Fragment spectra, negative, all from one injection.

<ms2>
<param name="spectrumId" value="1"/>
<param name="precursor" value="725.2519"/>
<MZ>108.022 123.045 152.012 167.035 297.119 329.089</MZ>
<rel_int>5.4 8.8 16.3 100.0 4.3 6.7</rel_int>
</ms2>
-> Likely formula C28H42O18 ([M+CH3COO]-, ion C30H45O20-). (p = 0.74). Collision energy 27.5.
Annotated peaks: 123.045 C7H7O2-; 152.012 C7H4O4-•; 167.035 C8H7O4-; 297.119 C11H21O9-; 329.089 C14H17O9-

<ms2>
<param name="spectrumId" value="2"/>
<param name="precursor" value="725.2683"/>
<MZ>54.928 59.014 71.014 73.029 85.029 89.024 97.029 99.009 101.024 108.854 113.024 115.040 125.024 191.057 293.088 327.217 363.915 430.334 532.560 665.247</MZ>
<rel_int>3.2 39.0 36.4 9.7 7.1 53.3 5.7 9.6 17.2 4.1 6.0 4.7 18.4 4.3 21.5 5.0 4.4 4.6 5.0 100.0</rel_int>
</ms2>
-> Ranked ion formulas (unconfirmed): C34H45O17-, score 0.44. Losses from the precursor: C2H4O2 to 665.247. Low-mass fragments fit 125.024 C6H5O3-, 113.024 C5H5O3-, 101.024 C4H5O3-, 99.009 C4H3O3-, 97.029 C5H5O2-, 89.024 C3H5O3-, 85.029 C4H5O2-, 73.029 C3H5O2-, 71.014 C3H3O2-, 59.014 C2H3O2-. Commonly read as 89.024 (lactate), though other structures fit. Collision energy 27.5.

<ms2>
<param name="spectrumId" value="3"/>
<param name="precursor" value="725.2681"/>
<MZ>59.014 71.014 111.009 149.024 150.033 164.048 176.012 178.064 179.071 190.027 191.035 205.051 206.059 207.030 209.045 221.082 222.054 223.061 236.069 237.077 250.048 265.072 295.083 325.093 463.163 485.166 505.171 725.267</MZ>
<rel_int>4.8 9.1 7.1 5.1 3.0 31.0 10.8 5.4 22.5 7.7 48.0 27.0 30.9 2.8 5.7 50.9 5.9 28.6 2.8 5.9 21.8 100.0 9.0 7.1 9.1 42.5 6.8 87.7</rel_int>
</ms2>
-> Likely formula C34H46O17 ([M-H]-, ion C34H45O17-). (p = 0.77). Collision energy 27.5.
Annotated peaks: 59.014 C2H3O2-; 71.014 C3H3O2-; 111.009 C5H3O3-; 149.024 C8H5O3-; 164.048 C9H8O3-•; 179.071 C10H11O3-; 191.035 C10H7O4-; 205.051 C11H9O4-; 206.059 C11H10O4-•; 209.045 C10H9O5-; 221.082 C12H13O4-; 223.061 C11H11O5-; 237.077 C12H13O5-; 250.048 C12H10O6-•; 265.072 C13H13O6-; 295.083 C14H15O7-; 325.093 C15H17O8-; 485.166 C22H29O12-; 505.171 C25H29O11-; 725.267 precursor

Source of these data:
Source given for the study: Coptis chinensis
Mass spectrometer: Q Exactive
Project: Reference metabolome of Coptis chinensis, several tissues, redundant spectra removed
